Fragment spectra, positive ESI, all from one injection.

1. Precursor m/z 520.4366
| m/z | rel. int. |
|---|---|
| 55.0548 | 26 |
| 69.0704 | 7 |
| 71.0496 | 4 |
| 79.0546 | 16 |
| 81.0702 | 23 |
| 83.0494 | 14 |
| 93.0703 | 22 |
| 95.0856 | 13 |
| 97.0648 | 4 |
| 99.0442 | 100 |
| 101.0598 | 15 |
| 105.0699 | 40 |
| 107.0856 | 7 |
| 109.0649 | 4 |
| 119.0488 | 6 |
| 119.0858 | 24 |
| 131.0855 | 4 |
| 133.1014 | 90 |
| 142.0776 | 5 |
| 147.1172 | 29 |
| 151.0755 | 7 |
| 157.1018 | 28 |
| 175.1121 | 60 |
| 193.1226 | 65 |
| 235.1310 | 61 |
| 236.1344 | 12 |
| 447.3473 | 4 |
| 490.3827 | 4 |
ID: Tentative formulas, best first: C32H58NO4+ (89% of fragment height). If C32H58NO4+: fragment formulas: 447.3473 C28H47O4+, 193.1226 C12H17O2+, 175.1121 C12H15O+, 157.1018 C12H13+, 151.0755 C9H11O2+, 147.1172 C11H15+, 131.0855 C10H11+, 119.0858 C9H11+, 119.0488 C8H7O+, 109.0649 C7H9O+, 107.0856 C8H11+, 105.0699 C8H9+, 101.0598 C5H9O2+, 99.0442 C5H7O2+, 97.0648 C6H9O+, 95.0856 C7H11+, 93.0703 C7H9+, 83.0494 C5H7O+, 81.0702 C6H9+, 79.0546 C6H7+, 71.0496 C4H7O+, 69.0704 C5H9+, 55.0548 C4H7+. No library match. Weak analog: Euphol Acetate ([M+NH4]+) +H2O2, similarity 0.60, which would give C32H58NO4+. Retention 6.5 min.

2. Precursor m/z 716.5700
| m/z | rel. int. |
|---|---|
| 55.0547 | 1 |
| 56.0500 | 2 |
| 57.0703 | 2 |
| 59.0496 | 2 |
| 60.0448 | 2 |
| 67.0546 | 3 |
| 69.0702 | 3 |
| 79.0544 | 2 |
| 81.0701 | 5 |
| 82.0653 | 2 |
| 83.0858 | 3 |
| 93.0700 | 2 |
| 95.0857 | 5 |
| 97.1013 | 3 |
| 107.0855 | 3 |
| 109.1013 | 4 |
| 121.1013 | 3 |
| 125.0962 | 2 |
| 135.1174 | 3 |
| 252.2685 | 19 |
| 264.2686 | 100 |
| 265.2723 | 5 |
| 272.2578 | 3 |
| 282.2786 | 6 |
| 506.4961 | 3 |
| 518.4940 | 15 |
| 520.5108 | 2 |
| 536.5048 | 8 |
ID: Probably HexCer 34:1;O3, C40H77NO9, as [M+H]+. Estimated probability 0.73. Retention 6.5 min.
Annotated peaks: 536.5048 = C34H66NO3+ | 518.4940 = C34H64NO2+ | 282.2786 = C18H36NO+ | 264.2686 = C18H34N+ | 252.2685 = C17H34N+ | 95.0857 = C7H11+ | 81.0701 = C6H9+

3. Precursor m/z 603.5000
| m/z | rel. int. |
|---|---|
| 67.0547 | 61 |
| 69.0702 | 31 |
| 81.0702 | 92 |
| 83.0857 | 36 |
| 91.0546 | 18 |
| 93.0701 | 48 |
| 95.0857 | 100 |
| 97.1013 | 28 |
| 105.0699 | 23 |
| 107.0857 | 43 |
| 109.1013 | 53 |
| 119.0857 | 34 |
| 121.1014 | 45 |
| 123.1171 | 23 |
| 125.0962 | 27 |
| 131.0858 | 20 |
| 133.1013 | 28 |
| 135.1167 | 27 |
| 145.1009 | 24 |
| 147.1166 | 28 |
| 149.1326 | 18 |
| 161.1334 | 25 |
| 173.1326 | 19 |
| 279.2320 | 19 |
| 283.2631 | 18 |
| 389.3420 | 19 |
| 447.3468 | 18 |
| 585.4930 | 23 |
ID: Ion formula probably C38H67O5+. Estimated probability 0.78. Retention 6.4 min.
Annotated peaks: 447.3468 = C28H47O4+ | 389.3420 = C26H45O2+ | 283.2631 = C18H35O2+ | 279.2320 = C18H31O2+ | 173.1326 = C13H17+ | 161.1334 = C12H17+ | 149.1326 = C11H17+ | 147.1166 = C11H15+ | 145.1009 = C11H13+ | 135.1167 = C10H15+ | 131.0858 = C10H11+ | 125.0962 = C8H13O+ | 123.1171 = C9H15+ | 119.0857 = C9H11+ | 109.1013 = C8H13+ | 107.0857 = C8H11+ | 105.0699 = C8H9+ | 97.1013 = C7H13+ | 95.0857 = C7H11+ | 93.0701 = C7H9+ | 91.0546 = C7H7+ | 83.0857 = C6H11+ | 81.0702 = C6H9+ | 69.0702 = C5H9+ | 67.0547 = C5H7+

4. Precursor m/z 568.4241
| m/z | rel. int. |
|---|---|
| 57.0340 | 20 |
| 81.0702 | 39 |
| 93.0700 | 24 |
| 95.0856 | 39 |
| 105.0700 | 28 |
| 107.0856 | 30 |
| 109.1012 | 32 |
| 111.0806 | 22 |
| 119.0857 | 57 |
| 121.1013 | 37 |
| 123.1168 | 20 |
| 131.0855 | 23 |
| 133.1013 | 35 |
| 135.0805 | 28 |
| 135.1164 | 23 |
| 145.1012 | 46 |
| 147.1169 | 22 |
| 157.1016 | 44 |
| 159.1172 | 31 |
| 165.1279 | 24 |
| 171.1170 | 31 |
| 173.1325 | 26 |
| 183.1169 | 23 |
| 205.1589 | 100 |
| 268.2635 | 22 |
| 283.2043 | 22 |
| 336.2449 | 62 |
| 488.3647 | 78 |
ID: Ion formula probably C40H55O2+. What was isolated is the M+1 isotope of that ion. Estimated probability 0.69. Retention 6.5 min.

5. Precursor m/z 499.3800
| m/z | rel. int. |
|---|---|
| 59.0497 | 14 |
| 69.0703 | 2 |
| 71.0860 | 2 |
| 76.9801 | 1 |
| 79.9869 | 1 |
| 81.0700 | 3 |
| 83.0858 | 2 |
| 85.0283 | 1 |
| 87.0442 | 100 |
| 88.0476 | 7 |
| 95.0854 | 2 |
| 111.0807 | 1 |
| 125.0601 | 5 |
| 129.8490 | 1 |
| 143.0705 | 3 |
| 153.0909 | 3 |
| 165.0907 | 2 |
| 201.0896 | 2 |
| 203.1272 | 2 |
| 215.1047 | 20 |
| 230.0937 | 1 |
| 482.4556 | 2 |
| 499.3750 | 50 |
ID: Fragments with one fitting formula: 125.0601 C7H9O2+, 87.0442 C4H7O2+, 59.0497 C3H7O+. No formula scored well. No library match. Retention 6.5 min.

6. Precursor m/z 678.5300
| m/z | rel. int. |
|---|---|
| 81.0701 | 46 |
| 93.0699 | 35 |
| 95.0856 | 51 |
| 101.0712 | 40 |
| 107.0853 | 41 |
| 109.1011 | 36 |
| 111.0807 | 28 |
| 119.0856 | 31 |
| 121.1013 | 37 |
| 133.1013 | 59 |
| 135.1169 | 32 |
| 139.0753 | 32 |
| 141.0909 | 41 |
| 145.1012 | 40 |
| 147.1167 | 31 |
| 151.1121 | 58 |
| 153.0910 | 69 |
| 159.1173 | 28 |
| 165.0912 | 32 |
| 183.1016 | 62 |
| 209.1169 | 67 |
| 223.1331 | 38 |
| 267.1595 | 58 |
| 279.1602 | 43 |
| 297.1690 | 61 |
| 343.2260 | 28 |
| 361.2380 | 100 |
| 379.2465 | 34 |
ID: C40H72NO7+; most likely C40H68O7 as [M+NH4]+. No structure assigned. Estimated probability 0.71. Retention 6.5 min.
Annotated peaks: 379.2465 = C22H35O5+ | 361.2380 = C22H33O4+ | 343.2260 = C22H31O3+ | 297.1690 = C16H25O5+ | 279.1602 = C16H23O4+ | 267.1595 = C15H23O4+ | 223.1331 = C13H19O3+ | 209.1169 = C12H17O3+ | 183.1016 = C10H15O3+ | 165.0912 = C10H13O2+ | 159.1173 = C12H15+ | 153.0910 = C9H13O2+ | 151.1121 = C10H15O+ | 147.1167 = C11H15+ | 145.1012 = C11H13+ | 141.0909 = C8H13O2+ | 139.0753 = C8H11O2+ | 135.1169 = C10H15+ | 119.0856 = C9H11+ | 111.0807 = C7H11O+ | 109.1011 = C8H13+ | 107.0853 = C8H11+ | 95.0856 = C7H11+ | 93.0699 = C7H9+ | 81.0701 = C6H9+

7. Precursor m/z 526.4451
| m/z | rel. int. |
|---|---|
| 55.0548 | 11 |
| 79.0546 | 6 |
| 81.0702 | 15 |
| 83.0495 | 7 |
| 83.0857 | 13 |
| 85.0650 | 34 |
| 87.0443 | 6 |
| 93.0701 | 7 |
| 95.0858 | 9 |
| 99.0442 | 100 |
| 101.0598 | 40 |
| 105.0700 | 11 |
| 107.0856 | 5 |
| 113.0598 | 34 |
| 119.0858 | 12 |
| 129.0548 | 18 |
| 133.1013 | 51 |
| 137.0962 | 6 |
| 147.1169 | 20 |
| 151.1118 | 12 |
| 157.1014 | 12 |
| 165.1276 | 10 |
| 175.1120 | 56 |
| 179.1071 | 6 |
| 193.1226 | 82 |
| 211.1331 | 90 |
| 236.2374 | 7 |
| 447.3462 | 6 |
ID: Tentative formulas, best first: C31H60NO5+ (100% of fragment height). If C31H60NO5+: assigned ions: 236.2374 C16H30N+, 211.1331 C12H19O3+, 193.1226 C12H17O2+, 179.1071 C11H15O2+, 175.1120 C12H15O+, 165.1276 C11H17O+, 157.1014 C12H13+, 151.1118 C10H15O+, 147.1169 C11H15+, 137.0962 C9H13O+, 129.0548 C6H9O3+, 119.0858 C9H11+, 113.0598 C6H9O2+, 107.0856 C8H11+, 105.0700 C8H9+, 101.0598 C5H9O2+, 99.0442 C5H7O2+, 95.0858 C7H11+, 93.0701 C7H9+, 87.0443 C4H7O2+, 85.0650 C5H9O+, 83.0857 C6H11+, 83.0495 C5H7O+, 81.0702 C6H9+, 79.0546 C6H7+, 55.0548 C4H7+. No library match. Retention 6.4 min.

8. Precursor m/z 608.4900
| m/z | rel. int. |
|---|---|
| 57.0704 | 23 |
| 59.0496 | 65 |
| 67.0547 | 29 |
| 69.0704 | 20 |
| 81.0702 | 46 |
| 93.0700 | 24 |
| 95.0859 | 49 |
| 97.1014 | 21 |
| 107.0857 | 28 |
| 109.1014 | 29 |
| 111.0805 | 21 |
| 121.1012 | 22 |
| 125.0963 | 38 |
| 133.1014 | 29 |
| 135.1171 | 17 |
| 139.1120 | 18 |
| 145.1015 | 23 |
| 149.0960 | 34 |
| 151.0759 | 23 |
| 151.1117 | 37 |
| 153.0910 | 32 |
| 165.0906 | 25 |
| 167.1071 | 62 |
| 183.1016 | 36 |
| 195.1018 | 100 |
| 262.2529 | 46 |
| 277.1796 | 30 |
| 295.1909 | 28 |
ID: Tentative formulas, best first: C36H66NO6+ (100% of fragment height). Top candidate: [M+NH4]+ of C36H62O6. If C36H66NO6+: fragments: 295.1909 C17H27O4+, 277.1796 C17H25O3+, 262.2529 C18H32N+, 195.1018 C11H15O3+, 183.1016 C10H15O3+, 167.1071 C10H15O2+, 165.0906 C10H13O2+, 153.0910 C9H13O2+, 151.1117 C10H15O+, 151.0759 C9H11O2+, 149.0960 C10H13O+, 145.1015 C11H13+, 139.1120 C9H15O+, 135.1171 C10H15+, 125.0963 C8H13O+, 111.0805 C7H11O+, 109.1014 C8H13+, 107.0857 C8H11+, 97.1014 C7H13+, 95.0859 C7H11+, 93.0700 C7H9+, 81.0702 C6H9+, 69.0704 C5H9+, 67.0547 C5H7+, 59.0496 C3H7O+, 57.0704 C4H9+. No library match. Retention 6.4 min.

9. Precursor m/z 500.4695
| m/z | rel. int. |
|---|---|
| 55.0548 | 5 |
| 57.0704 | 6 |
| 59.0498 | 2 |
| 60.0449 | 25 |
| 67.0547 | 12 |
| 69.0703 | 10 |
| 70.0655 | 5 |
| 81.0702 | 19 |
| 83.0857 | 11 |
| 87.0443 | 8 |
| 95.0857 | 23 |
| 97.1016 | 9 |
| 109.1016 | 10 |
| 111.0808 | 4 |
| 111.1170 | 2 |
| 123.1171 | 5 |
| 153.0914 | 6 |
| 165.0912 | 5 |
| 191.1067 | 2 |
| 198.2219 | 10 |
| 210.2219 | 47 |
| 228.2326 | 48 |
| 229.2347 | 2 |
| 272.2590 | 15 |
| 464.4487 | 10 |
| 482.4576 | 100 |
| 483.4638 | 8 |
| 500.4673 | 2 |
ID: Probably Cer 30:0;O3, C30H61NO4, as [M+H]+. Estimated probability 0.75. Retention 6.4 min.
Annotated peaks: 500.4673 = precursor | 482.4576 = C30H60NO3+ (H2O lost) | 464.4487 = C30H58NO2+ (2 H2O lost) | 272.2590 = C16H34NO2+ | 228.2326 = C14H30NO+ | 210.2219 = C14H28N+ | 198.2219 = C13H28N+ | 165.0912 = C10H13O2+ | 153.0914 = C9H13O2+ | 123.1171 = C9H15+ | 111.0808 = C7H11O+ | 109.1016 = C8H13+ | 97.1016 = C7H13+ | 95.0857 = C7H11+ | 87.0443 = C4H7O2+ | 83.0857 = C6H11+ | 81.0702 = C6H9+ | 70.0655 = C4H8N+ | 69.0703 = C5H9+ | 67.0547 = C5H7+ | 60.0449 = C2H6NO+ | 57.0704 = C4H9+ | 55.0548 = C4H7+

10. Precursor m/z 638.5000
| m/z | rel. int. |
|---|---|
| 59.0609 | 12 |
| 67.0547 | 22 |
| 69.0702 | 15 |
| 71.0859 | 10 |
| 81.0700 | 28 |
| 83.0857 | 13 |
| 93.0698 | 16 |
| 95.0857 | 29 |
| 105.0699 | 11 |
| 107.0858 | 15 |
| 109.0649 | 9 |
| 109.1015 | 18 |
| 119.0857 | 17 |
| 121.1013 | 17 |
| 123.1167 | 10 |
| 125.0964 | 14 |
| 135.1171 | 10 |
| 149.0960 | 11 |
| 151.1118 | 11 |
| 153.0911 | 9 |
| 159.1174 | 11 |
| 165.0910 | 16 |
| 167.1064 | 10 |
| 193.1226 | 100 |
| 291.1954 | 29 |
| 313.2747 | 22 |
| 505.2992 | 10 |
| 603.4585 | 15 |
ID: Ion formula probably C37H68NO7+. This ion alone may not settle the call. Estimated probability 0.65. Retention 6.5 min.
Annotated peaks: 603.4585 = C37H63O6+ (H2O + NH3 lost) | 313.2747 = C19H37O3+ | 291.1954 = C18H27O3+ | 193.1226 = C12H17O2+ | 167.1064 = C10H15O2+ | 165.0910 = C10H13O2+ | 159.1174 = C12H15+ | 153.0911 = C9H13O2+ | 151.1118 = C10H15O+ | 149.0960 = C10H13O+ | 135.1171 = C10H15+ | 125.0964 = C8H13O+ | 123.1167 = C9H15+ | 119.0857 = C9H11+ | 109.1015 = C8H13+ | 109.0649 = C7H9O+ | 107.0858 = C8H11+ | 105.0699 = C8H9+ | 95.0857 = C7H11+ | 93.0698 = C7H9+ | 83.0857 = C6H11+ | 81.0700 = C6H9+ | 71.0859 = C5H11+ | 69.0702 = C5H9+ | 67.0547 = C5H7+

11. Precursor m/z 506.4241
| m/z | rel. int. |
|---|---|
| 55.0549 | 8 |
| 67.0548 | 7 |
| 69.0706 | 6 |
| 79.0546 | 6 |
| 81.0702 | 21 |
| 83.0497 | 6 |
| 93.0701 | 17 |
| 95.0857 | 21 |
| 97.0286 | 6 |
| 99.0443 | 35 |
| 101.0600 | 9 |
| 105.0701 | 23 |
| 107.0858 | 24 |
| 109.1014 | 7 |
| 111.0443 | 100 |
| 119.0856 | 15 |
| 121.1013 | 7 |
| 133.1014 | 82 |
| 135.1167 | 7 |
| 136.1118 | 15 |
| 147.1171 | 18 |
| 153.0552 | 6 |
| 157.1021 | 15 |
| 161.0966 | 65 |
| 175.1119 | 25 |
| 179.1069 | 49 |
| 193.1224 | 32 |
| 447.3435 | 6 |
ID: Ion formula probably C31H56NO4+. Estimated probability 0.77. Retention 6.4 min.
Annotated peaks: 193.1224 = C12H17O2+ | 179.1069 = C11H15O2+ | 175.1119 = C12H15O+ | 161.0966 = C11H13O+ | 157.1021 = C12H13+ | 153.0552 = C8H9O3+ | 147.1171 = C11H15+ | 135.1167 = C10H15+ | 119.0856 = C9H11+ | 111.0443 = C6H7O2+ | 109.1014 = C8H13+ | 107.0858 = C8H11+ | 105.0701 = C8H9+ | 101.0600 = C5H9O2+ | 99.0443 = C5H7O2+ | 97.0286 = C5H5O2+ | 95.0857 = C7H11+ | 93.0701 = C7H9+ | 83.0497 = C5H7O+ | 81.0702 = C6H9+ | 79.0546 = C6H7+ | 69.0706 = C5H9+ | 67.0548 = C5H7+ | 55.0549 = C4H7+

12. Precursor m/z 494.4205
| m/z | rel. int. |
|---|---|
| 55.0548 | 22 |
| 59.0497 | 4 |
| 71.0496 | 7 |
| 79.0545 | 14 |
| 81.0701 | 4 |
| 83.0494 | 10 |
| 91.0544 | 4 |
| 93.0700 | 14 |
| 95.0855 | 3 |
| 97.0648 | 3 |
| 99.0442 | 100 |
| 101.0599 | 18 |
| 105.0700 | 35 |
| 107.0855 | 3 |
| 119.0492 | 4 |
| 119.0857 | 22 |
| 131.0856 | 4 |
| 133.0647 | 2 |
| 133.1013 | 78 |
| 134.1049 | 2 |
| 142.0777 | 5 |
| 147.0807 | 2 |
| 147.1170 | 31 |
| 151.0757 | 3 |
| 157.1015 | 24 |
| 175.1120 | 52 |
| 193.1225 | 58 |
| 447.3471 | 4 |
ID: C30H56NO4+; most likely C30H52O4 as [M+NH4]+. No structure assigned. Estimated probability 0.81. Retention 6.5 min.
Annotated peaks: 193.1225 = C12H17O2+ | 175.1120 = C12H15O+ | 157.1015 = C12H13+ | 147.1170 = C11H15+ | 119.0857 = C9H11+ | 119.0492 = C8H7O+ | 105.0700 = C8H9+ | 101.0599 = C5H9O2+ | 99.0442 = C5H7O2+ | 93.0700 = C7H9+ | 83.0494 = C5H7O+ | 79.0545 = C6H7+ | 71.0496 = C4H7O+ | 55.0548 = C4H7+

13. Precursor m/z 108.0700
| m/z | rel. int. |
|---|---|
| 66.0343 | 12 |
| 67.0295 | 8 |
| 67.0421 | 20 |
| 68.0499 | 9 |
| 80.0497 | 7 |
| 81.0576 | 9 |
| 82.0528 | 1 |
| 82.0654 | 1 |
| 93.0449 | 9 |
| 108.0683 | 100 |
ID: Fragments with one fitting formula: 93.0449 C5H5N2+, 80.0497 C5H6N+, 68.0499 C4H6N+, 67.0295 C3H3N2+, 66.0343 C4H4N+. No formula scored well. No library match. Retention 6.5 min.

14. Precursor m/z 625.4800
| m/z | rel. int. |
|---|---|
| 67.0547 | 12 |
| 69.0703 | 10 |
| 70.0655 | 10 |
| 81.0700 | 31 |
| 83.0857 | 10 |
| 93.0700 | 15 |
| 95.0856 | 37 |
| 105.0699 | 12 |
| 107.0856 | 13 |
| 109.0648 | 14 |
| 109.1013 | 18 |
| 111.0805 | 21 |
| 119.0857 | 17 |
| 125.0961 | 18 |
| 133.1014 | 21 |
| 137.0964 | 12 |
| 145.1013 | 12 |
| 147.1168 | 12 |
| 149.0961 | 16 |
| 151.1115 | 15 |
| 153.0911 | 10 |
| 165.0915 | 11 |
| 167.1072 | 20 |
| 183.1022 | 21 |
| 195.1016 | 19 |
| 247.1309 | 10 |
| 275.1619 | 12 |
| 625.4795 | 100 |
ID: Fragments with one fitting formula: 147.1168 C11H15+, 145.1013 C11H13+, 119.0857 C9H11+, 109.1013 C8H13+, 107.0856 C8H11+, 105.0699 C8H9+, 95.0856 C7H11+, 93.0700 C7H9+, 83.0857 C6H11+, 81.0700 C6H9+, 70.0655 C4H8N+, 69.0703 C5H9+, 67.0547 C5H7+. Tentative formulas, best first: C35H65N2O7+ (100% of fragment height). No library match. Retention 6.5 min.

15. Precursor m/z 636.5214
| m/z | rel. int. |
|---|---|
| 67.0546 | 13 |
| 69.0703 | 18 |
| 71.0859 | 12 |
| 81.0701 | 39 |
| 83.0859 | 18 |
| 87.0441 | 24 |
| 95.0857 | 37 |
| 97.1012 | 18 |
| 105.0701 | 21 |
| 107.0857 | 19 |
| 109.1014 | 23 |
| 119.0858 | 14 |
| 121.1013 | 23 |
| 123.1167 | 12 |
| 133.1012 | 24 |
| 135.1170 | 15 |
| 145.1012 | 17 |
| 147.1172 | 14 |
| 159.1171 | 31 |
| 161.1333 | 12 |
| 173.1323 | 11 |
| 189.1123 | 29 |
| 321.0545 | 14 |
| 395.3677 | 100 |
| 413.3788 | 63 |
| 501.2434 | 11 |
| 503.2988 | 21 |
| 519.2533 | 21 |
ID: Ion formula probably C38H70NO6+. Estimated probability 0.81. Retention 6.5 min.
Annotated peaks: 413.3788 = C29H49O+ | 189.1123 = C9H17O4+ | 173.1323 = C13H17+ | 161.1333 = C12H17+ | 159.1171 = C12H15+ | 147.1172 = C11H15+ | 145.1012 = C11H13+ | 135.1170 = C10H15+ | 123.1167 = C9H15+ | 119.0858 = C9H11+ | 109.1014 = C8H13+ | 107.0857 = C8H11+ | 105.0701 = C8H9+ | 97.1012 = C7H13+ | 95.0857 = C7H11+ | 87.0441 = C4H7O2+ | 83.0859 = C6H11+ | 81.0701 = C6H9+ | 71.0859 = C5H11+ | 69.0703 = C5H9+ | 67.0546 = C5H7+

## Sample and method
Source: Homo sapiens
Instrument: Q Exactive
Preparation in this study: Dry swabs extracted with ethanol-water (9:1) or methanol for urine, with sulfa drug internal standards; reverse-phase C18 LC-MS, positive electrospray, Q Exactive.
Run details: extract: ethanol-water (9:1); method: C18 positive ESI, Q Exactive; material: feces; clinical group: healthy
Data set: Amerindians UrbanizationGradient
Keywords: feces, urine, skin, urban
